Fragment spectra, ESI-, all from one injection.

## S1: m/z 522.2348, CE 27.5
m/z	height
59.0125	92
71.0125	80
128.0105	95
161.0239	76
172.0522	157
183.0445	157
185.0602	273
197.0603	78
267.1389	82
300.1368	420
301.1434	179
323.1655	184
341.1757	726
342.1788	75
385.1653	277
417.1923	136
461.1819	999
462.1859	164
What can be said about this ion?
No confident match or formula.

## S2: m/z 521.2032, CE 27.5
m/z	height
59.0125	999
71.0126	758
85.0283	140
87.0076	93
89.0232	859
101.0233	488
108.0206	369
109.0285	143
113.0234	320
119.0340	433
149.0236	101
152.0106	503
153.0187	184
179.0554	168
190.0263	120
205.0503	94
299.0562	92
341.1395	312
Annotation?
Mass differences fit C6H12O6 to 341.1395. Fragments with one fitting formula: 108.0206 C4H2N3O-. Tentative formulas, best first: C27H29N4O7- 0.17.

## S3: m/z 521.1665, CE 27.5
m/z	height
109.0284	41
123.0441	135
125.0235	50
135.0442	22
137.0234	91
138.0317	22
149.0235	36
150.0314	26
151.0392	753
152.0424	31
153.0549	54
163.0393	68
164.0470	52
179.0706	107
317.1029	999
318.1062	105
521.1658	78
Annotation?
Ion formula probably C25H29O12-. Estimated probability 0.88.
Peak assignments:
  521.1658 C25H29O12- precursor
  317.1029 C17H17O6-
  179.0706 C10H11O3-
  163.0393 C9H7O3-
  153.0549 C8H9O3-
  151.0392 C8H7O3-
  137.0234 C7H5O3-
  125.0235 C6H5O3-
  123.0441 C7H7O2-
